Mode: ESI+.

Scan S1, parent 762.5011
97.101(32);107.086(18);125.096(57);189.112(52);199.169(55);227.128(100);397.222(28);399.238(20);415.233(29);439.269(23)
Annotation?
Likely formula C39H68O13 ([M+NH4]+, ion C39H72NO13+). Retention time: 5.6 min.
Peak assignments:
97.101 C7H13+
107.086 C8H11+
125.096 C8H13O+
189.112 C9H17O4+
199.169 C12H23O2+
227.128 C12H19O4+
397.222 C21H33O7+
399.238 C21H35O7+
415.233 C21H35O8+
439.269 C24H39O7+

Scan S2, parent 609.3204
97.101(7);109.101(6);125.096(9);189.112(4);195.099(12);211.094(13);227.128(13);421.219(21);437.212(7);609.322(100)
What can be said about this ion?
By mass alone: 125.096 C8H13O+, 109.101 C8H13+, 97.101 C7H13+. Retention time: 5.6 min.

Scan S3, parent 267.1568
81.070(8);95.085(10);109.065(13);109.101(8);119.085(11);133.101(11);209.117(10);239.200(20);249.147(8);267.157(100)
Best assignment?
Likely formula C13H24O4 ([M+Na]+, ion C13H24NaO4+). Another ion of the same compound would help confirm this. Retention time: 5.7 min.
Peak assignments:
81.070 C6H9+
95.085 C7H11+
109.065 C7H9O+
109.101 C8H13+
119.085 C9H11+
133.101 C10H13+
267.157 C13H24NaO4+ precursor

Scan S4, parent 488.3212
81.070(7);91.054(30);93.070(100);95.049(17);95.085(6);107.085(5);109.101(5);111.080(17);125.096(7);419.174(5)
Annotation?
Ranked ion formulas (unconfirmed): C25H46NO8+ 0.77. Assuming C25H46NO8+: peaks explained: 125.096 C8H13O+, 111.080 C7H11O+, 109.101 C8H13+, 107.085 C8H11+, 95.085 C7H11+, 95.049 C6H7O+, 93.070 C7H9+, 91.054 C7H7+, 81.070 C6H9+. Retention time: 5.7 min.

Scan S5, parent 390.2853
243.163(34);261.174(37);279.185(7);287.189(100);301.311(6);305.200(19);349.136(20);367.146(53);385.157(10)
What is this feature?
Best ion formula, uncertain: C20H40NO6+. This scan alone may not settle the call. Much of the strong signal is not assigned to this ion. Retention time: 5.7 min.

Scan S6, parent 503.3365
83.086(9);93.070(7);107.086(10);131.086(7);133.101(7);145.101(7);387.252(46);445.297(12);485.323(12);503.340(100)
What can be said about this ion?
Composition C30H47O6+; not identified further. This scan alone may not settle the call. Retention time: 5.7 min.
Peak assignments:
83.086 C6H11+
93.070 C7H9+
107.086 C8H11+
131.086 C10H11+
133.101 C10H13+
145.101 C11H13+
387.252 C24H35O4+
503.340 C30H47O6+ precursor

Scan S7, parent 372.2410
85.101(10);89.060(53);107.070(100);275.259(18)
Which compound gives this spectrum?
[M+NH4]+ of C16H34O6S; probably 2-(2-dodecoxyethoxy)ethyl hydrogen sulfate, CCCCCCCCCCCCOCCOCCOS(=O)(=O)O or a near isomer. Retention time: 5.8 min.
Peak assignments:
85.101 C6H13+
89.060 C4H9O2+
107.070 C4H11O3+
275.259 C16H35O3+ loss of H3NO3S
Candidates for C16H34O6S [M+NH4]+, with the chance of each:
2-(2-dodecoxyethoxy)ethyl hydrogen sulfate, CCCCCCCCCCCCOCCOCCOS(=O)(=O)O 0.74
not listed 0.26

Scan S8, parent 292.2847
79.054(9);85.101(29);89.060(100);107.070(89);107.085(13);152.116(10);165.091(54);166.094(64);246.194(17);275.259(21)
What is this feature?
[M+NH4]+ of C16H34O3; a weak lead is 2-(2-dodecoxyethoxy)ethanol, CCCCCCCCCCCCOCCOCCO or something close to it. Retention time: 5.8 min.
Peak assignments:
79.054 C6H7+
85.101 C6H13+
107.070 C4H11O3+
107.085 C8H11+
275.259 C16H35O3+ loss of NH3
Candidates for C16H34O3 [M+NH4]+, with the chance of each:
2-(2-dodecoxyethoxy)ethanol, CCCCCCCCCCCCOCCOCCO 0.41
not listed 0.59

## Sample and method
Study organism: Homo sapiens
Instrument: Q Exactive
Extract: ethanol
Material: surface swab
Setting: house
Data set: Homechem LCMS data
